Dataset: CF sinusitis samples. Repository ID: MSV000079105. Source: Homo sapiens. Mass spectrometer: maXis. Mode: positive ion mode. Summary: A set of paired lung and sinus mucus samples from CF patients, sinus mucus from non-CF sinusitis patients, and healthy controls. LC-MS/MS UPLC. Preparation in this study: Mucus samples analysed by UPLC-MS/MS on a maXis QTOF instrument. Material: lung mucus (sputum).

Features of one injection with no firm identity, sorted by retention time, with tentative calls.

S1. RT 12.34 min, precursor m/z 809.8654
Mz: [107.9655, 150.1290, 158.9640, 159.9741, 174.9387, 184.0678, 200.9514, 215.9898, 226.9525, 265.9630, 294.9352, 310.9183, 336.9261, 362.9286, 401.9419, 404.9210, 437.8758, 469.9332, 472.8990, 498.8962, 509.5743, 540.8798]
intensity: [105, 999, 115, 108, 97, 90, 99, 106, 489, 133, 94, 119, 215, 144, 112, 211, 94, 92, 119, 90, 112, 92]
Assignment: No confident match or formula.

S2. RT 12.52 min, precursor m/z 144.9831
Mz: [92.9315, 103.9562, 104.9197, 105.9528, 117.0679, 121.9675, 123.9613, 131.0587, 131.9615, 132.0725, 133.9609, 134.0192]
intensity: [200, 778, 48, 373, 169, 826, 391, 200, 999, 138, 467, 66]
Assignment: Likely inorganic or metal-containing ion.

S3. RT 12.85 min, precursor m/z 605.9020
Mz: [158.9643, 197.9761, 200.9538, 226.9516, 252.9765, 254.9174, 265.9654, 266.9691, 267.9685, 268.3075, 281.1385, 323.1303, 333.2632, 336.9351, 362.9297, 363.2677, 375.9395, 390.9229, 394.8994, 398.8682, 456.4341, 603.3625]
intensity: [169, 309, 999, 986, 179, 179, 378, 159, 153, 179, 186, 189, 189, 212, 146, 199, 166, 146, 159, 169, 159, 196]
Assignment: Likely inorganic or metal-containing ion.

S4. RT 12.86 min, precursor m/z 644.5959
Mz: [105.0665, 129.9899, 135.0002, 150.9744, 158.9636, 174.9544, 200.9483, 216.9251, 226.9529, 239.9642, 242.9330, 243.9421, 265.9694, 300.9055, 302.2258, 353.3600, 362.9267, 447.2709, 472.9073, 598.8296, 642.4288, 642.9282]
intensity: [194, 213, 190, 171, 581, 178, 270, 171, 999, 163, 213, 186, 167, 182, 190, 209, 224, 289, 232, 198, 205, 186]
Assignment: Likely inorganic or metal-containing ion.

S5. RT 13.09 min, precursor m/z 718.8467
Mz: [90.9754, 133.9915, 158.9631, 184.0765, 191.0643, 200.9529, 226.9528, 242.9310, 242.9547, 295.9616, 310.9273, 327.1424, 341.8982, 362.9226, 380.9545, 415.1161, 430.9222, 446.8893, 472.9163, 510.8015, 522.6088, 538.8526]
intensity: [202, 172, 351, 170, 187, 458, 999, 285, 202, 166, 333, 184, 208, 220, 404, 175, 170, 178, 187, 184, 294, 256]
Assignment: Tentative formulas, best first: C14H15BrCl2KN2O20+ (72% of fragment height). If right, neutral C14H15BrCl2N2O20, [M+K]+.

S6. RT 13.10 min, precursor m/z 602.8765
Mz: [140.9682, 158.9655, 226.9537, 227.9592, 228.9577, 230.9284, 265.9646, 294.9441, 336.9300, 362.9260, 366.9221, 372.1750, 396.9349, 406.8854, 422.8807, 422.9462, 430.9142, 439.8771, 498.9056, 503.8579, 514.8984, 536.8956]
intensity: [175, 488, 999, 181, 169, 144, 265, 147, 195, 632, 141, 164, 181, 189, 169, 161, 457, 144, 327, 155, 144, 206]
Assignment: Likely inorganic or metal-containing ion.

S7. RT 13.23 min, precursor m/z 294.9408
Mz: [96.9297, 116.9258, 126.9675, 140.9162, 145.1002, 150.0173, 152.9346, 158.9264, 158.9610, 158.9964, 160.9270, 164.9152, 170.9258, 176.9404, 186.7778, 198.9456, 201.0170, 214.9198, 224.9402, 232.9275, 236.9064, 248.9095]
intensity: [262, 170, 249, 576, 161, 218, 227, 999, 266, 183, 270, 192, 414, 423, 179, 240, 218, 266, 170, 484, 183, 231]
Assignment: Likely inorganic or metal-containing ion.

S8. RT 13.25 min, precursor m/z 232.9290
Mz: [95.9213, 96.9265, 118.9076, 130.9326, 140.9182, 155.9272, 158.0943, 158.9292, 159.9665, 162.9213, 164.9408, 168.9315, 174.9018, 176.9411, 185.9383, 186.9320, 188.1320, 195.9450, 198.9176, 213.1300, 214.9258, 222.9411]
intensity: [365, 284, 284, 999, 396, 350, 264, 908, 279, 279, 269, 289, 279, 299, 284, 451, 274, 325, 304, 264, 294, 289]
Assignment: Likely inorganic or metal-containing ion.

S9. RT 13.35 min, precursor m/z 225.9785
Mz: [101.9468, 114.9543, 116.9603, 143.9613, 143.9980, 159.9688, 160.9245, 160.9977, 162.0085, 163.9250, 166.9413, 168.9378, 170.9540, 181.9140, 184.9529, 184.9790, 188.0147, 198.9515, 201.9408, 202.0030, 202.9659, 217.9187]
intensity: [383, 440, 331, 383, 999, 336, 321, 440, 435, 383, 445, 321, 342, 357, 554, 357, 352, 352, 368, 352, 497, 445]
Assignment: Likely inorganic or metal-containing ion.

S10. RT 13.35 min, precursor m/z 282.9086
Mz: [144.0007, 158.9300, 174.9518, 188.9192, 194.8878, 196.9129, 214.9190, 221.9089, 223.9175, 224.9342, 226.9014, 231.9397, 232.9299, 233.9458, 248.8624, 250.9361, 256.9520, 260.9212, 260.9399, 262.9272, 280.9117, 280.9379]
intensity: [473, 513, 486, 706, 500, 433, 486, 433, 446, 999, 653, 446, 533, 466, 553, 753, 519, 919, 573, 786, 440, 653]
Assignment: Likely inorganic or metal-containing ion.

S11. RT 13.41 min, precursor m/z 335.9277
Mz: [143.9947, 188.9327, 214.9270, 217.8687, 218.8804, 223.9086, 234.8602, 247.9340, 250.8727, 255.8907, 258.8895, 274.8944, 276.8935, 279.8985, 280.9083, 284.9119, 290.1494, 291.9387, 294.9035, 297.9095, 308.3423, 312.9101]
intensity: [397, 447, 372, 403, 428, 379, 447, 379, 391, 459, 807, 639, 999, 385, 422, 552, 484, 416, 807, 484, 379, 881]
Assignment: Likely inorganic or metal-containing ion.

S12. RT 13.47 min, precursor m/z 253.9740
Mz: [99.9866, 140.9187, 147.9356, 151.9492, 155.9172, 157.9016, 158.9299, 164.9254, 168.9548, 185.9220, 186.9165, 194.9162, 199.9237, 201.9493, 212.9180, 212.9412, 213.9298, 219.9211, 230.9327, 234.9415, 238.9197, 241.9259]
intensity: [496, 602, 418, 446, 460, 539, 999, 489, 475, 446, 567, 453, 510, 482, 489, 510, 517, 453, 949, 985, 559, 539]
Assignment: Likely inorganic or metal-containing ion.

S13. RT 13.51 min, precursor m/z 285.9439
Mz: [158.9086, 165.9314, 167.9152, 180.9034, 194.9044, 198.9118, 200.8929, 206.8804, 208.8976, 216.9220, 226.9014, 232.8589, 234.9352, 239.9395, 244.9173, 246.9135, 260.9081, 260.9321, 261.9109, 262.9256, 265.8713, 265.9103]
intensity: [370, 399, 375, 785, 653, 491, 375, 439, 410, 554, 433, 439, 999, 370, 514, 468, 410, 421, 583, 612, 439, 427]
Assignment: Likely inorganic or metal-containing ion.

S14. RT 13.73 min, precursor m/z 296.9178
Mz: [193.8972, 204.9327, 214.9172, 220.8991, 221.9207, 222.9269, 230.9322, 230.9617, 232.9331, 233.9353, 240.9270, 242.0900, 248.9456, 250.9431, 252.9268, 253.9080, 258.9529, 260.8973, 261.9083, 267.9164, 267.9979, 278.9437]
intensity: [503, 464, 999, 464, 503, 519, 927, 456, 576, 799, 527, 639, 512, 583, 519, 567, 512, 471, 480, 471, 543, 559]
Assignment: Likely inorganic or metal-containing ion.

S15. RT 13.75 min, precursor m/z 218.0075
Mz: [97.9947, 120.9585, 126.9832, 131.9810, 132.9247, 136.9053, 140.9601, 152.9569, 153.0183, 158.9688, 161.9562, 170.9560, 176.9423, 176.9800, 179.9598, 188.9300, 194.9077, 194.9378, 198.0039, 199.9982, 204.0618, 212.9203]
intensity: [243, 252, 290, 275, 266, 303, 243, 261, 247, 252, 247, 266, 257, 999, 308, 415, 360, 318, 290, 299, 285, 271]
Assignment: Likely inorganic or metal-containing ion.

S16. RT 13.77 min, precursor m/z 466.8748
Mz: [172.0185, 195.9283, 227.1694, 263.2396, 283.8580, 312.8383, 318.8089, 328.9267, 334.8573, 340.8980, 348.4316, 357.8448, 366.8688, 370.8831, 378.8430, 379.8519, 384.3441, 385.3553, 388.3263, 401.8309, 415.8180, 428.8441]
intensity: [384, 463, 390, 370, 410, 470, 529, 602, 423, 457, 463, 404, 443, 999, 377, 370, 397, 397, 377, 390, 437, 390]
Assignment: Likely inorganic or metal-containing ion.

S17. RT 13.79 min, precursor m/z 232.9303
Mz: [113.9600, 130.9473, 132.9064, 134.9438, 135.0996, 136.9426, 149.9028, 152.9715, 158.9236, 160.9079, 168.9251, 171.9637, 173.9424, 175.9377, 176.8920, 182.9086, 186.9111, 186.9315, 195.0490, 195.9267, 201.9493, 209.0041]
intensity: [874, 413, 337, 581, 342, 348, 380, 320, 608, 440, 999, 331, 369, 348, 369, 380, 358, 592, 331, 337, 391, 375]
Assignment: Likely inorganic or metal-containing ion.

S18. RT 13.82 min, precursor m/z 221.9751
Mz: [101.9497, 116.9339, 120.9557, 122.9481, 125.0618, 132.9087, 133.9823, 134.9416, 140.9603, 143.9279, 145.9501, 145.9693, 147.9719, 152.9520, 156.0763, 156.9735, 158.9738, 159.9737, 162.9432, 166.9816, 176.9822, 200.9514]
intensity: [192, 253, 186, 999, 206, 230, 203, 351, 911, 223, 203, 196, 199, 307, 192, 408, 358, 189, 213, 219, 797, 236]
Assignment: Likely inorganic or metal-containing ion.
